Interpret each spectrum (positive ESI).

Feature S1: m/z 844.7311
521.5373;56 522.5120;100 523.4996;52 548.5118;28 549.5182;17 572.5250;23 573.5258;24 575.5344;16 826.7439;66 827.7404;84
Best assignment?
Composition C53H96NO6+; not identified further. The selected precursor is its M+2 isotope peak. Eluted at 1606 s.

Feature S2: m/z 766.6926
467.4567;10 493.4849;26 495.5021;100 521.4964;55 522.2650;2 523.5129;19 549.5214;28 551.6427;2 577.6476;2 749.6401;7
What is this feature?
Tentative composition C47H92NO6+. Confidence 0.70. Eluted at 1618 s.
Assigned peaks: 521.4964 = C34H65O3+

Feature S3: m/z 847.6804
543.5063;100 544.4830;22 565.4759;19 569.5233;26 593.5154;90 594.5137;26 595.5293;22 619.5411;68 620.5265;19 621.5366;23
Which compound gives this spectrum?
Tentative composition C53H92NaO6+. This ion alone may not settle the call. Eluted at 1608 s.

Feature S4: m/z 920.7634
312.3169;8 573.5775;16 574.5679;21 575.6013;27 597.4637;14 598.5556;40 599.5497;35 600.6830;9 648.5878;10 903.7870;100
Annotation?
Tentative composition C59H100NO6+. The selected precursor is its M+2 isotope peak. Eluted at 1603 s.

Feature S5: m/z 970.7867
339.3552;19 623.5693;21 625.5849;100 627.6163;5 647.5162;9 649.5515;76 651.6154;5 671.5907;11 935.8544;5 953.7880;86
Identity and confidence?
Tentative composition C63H104NO6+. Eluted at 1620 s.

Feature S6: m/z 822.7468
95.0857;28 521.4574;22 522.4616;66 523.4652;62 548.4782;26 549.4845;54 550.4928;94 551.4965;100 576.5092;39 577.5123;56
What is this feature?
Tentative composition C51H98NO6+. The selected precursor is its M+2 isotope peak. Eluted at 1644 s.

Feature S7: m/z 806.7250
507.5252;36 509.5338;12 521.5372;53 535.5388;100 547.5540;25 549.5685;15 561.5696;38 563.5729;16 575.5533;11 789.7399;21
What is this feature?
Composition C50H96NO6+; not identified further. This scan alone may not settle the call. Eluted at 1629 s.

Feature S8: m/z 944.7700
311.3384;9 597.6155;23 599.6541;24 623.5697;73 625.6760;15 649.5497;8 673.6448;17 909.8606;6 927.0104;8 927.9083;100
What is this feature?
Tentative composition C61H102NO6+. Eluted at 1601 s.

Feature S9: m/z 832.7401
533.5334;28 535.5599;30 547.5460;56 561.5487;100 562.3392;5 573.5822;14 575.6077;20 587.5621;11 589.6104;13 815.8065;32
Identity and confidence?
Tentative composition C52H98NO6+. This scan alone may not settle the call. Confidence 0.78. Eluted at 1631 s.
Assigned peaks: 533.5334 = C36H69O2+; 547.5460 = C37H71O2+; 587.5621 = C36H75O5+

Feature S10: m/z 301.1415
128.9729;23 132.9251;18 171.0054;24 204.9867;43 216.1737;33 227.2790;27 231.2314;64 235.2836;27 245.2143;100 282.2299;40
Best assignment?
Tentative composition C16H22NaO4+. This scan alone may not settle the call. Much of the strong signal is not assigned to this ion. Eluted at 1603 s.

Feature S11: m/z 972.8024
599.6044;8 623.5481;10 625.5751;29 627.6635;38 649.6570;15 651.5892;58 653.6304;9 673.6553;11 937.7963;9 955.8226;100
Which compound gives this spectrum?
Tentative composition C63H106NO6+. Eluted at 1635 s.

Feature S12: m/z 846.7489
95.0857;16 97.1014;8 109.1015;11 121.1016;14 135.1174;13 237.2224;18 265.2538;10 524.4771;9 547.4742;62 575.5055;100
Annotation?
Tentative composition C53H98NO6+. The selected precursor is its M+2 isotope peak. Confidence 0.56. Eluted at 1639 s.

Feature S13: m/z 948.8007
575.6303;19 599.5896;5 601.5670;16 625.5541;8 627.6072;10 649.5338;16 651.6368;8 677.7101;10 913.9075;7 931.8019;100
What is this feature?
Tentative composition C61H106NO6+. Confidence 0.78. Eluted at 1645 s.
Assigned peaks: 627.6072 = C43H79O2+; 931.8019 = C61H105NO5+•

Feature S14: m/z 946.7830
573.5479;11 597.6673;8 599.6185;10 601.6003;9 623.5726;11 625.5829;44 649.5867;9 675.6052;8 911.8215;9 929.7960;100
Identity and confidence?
Tentative composition C61H102NO6+. The selected precursor is its M+2 isotope peak. Eluted at 1623 s.

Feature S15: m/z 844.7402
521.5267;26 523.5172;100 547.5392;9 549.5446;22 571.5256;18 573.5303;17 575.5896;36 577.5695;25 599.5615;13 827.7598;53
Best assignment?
Tentative composition C53H98NO6+. Eluted at 1644 s.

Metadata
Sample origin: Homo sapiens
Instrument: LTQ Orbitrap Velos
Method: positive ion mode lipidomics, LC-MS/MS
Time: 72 h
Dose: 5 uM
Material: cultured cells (lipid extract)
Strain: Huh7 cell line
Project: A global lipid map defines a network essential for Zika virus replication
